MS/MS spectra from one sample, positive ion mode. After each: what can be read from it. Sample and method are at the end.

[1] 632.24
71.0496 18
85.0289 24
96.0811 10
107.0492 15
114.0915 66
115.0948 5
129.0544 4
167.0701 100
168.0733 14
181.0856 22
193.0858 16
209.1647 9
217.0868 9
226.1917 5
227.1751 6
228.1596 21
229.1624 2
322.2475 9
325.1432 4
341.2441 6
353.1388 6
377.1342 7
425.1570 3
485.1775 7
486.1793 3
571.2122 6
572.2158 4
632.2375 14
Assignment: Likely formula C30H40O13 ([M+Na]+, ion C30H40NaO13+). Likely class: Lignan glycosides. The selected precursor is its M+1 isotope peak. Retention time: 2.8 min.

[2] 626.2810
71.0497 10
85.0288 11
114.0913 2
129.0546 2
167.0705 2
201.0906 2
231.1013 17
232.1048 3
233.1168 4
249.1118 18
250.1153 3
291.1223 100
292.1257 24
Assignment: Small ions: 85.0288 C4H5O2+, 71.0497 C4H7O+. Formula: undetermined. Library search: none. Retention time: 2.8 min.

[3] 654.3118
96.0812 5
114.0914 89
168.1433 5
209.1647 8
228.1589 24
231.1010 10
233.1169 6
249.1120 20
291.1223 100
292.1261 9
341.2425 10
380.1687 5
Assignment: Small ions: 114.0914 C6H12NO+, 96.0812 C6H10N+. Formula: undetermined. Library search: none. Retention time: 2.8 min.

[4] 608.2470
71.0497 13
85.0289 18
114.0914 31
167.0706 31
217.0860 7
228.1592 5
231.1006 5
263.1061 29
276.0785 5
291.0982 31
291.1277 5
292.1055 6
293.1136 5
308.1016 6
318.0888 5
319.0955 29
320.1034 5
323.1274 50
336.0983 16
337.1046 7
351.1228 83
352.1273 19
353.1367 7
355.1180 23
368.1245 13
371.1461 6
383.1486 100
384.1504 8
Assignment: Small ions: 114.0914 C6H12NO+, 85.0289 C4H5O2+, 71.0497 C4H7O+. Formula: undetermined. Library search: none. Retention time: 2.8 min.

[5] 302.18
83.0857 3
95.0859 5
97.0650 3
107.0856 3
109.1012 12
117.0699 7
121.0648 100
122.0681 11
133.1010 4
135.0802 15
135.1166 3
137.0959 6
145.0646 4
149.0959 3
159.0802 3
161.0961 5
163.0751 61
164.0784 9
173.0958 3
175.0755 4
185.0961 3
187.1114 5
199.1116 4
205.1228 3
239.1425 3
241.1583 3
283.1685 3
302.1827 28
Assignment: Small ions: 109.1012 C8H13+. Formula: undetermined. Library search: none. Retention time: 2.8 min.

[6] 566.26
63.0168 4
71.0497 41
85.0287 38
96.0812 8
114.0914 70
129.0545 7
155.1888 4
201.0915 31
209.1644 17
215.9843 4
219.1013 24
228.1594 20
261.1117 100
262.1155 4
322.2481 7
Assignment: Small ions: 129.0545 C6H9O3+, 114.0914 C6H12NO+, 96.0812 C6H10N+, 85.0287 C4H5O2+, 71.0497 C4H7O+. Formula: undetermined. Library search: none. Retention time: 2.9 min.

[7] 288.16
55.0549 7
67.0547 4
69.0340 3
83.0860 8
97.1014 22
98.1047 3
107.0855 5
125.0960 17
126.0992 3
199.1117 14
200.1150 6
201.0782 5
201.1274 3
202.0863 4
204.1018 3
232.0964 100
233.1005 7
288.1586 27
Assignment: Small ions: 125.0960 C8H13O+, 97.1014 C7H13+, 83.0860 C6H11+, 55.0549 C4H7+. Formula: undetermined. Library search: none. Retention time: 2.9 min.

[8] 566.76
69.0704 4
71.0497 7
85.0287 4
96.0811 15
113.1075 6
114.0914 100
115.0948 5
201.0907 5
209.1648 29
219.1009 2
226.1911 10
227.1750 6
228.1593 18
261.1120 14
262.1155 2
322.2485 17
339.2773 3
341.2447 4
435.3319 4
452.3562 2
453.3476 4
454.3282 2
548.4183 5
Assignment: Small ions: 114.0914 C6H12NO+, 113.1075 C6H13N2+, 96.0811 C6H10N+, 71.0497 C4H7O+. Formula: undetermined. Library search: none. Retention time: 2.9 min.

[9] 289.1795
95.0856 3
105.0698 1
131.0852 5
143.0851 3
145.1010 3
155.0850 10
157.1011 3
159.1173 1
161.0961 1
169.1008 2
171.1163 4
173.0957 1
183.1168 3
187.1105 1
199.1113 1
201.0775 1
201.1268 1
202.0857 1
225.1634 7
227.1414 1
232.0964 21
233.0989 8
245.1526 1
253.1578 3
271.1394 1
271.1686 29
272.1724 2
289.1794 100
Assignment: Small ions: 171.1163 C13H15+, 169.1008 C13H13+, 157.1011 C12H13+, 145.1010 C11H13+, 143.0851 C11H11+, 131.0852 C10H11+, 95.0856 C7H11+. Formula: undetermined. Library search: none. Retention time: 2.9 min.

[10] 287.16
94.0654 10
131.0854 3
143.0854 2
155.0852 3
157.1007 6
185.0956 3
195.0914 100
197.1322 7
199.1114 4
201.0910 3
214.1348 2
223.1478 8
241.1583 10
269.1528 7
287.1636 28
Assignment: Small ions: 94.0654 C6H8N+. Formula: undetermined. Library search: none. Retention time: 3.0 min.

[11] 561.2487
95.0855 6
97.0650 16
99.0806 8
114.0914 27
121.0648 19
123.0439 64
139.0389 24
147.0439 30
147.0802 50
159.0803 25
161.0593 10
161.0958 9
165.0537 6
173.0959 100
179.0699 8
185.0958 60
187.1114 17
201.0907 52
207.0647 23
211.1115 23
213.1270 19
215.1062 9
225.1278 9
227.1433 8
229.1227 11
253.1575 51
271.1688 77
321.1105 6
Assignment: Small ions: 139.0389 C7H7O3+, 123.0439 C7H7O2+, 121.0648 C8H9O+, 114.0914 C6H12NO+, 99.0806 C6H11O+, 97.0650 C6H9O+, 95.0855 C7H11+. Formula: undetermined. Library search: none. Retention time: 3.0 min.

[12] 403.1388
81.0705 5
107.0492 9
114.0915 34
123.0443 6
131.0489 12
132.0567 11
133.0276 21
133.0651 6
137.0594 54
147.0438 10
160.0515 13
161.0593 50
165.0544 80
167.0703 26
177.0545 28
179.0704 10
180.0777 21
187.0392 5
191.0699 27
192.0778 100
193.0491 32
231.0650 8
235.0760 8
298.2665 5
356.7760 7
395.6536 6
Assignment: Small ions: 123.0443 C7H7O2+, 114.0915 C6H12NO+, 107.0492 C7H7O+, 81.0705 C6H9+. Formula: undetermined. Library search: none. Retention time: 3.1 min.

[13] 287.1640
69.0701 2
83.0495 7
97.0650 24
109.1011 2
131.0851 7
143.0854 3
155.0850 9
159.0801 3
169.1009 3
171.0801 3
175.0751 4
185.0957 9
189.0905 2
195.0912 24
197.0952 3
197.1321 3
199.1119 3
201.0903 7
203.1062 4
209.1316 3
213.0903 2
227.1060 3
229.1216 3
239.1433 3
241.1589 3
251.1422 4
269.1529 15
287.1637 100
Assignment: Small ions: 169.1009 C13H13+, 143.0854 C11H11+, 131.0851 C10H11+, 109.1011 C8H13+, 97.0650 C6H9O+, 83.0495 C5H7O+, 69.0701 C5H9+. Formula: undetermined. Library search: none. Retention time: 3.1 min.

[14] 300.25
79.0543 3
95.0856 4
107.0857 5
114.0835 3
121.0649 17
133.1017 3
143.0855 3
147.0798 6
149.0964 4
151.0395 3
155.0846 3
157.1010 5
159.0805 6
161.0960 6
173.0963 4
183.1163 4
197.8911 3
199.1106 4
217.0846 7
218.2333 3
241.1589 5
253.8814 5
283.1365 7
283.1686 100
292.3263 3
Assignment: Formula: undetermined. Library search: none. Retention time: 3.1 min.

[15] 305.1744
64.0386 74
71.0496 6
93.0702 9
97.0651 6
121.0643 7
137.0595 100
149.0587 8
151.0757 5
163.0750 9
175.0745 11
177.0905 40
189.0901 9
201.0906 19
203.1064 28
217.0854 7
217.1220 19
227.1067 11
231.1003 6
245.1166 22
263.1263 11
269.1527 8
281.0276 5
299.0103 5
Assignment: Small ions: 151.0757 C9H11O2+, 97.0651 C6H9O+, 93.0702 C7H9+, 71.0496 C4H7O+. Formula: undetermined. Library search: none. Retention time: 3.1 min.

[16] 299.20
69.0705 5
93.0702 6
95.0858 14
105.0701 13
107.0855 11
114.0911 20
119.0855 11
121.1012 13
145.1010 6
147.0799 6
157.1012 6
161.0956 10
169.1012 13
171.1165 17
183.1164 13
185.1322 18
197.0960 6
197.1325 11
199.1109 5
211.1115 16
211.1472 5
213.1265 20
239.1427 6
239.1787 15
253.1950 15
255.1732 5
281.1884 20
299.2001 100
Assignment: Small ions: 171.1165 C13H15+, 169.1012 C13H13+, 157.1012 C12H13+, 145.1010 C11H13+, 119.0855 C9H11+, 107.0855 C8H11+, 105.0701 C8H9+, 95.0858 C7H11+, 93.0702 C7H9+, 69.0705 C5H9+. Formula: undetermined. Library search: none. Retention time: 3.2 min.

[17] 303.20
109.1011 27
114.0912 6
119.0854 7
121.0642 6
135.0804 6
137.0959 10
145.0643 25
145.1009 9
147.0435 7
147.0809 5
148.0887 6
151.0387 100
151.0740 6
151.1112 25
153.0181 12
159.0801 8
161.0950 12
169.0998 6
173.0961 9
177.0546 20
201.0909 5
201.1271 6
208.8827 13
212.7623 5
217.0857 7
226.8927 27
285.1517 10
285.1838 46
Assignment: Small ions: 109.1011 C8H13+. Formula: undetermined. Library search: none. Retention time: 3.3 min.

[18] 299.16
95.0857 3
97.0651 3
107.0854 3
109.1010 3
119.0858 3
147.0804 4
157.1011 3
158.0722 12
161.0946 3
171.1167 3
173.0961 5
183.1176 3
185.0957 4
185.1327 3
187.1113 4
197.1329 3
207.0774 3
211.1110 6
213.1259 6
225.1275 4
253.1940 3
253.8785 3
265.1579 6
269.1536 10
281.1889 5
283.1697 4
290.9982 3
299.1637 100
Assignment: Small ions: 171.1167 C13H15+, 157.1011 C12H13+, 119.0858 C9H11+, 109.1010 C8H13+, 107.0854 C8H11+, 97.0651 C6H9O+, 95.0857 C7H11+. Formula: undetermined. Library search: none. Retention time: 3.3 min.

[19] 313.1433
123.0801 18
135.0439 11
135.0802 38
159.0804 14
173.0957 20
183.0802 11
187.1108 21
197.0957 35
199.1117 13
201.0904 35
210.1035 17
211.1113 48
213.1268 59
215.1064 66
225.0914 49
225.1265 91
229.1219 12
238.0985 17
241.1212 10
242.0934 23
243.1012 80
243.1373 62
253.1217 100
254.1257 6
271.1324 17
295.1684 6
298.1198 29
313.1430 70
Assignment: Formula: undetermined. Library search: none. Retention time: 3.3 min.

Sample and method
Species: Euphorbiaceae
Instrument: Q-Exactive Plus
Preparation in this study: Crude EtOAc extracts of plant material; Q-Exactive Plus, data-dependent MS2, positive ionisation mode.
Method: Q-Exactive Plus, ddMS2, positive mode
Extract: ethyl acetate
Setting: New Caledonia
Material: plant crude extract
Study: New Caledonian Euphorbiaceae part1
Accession: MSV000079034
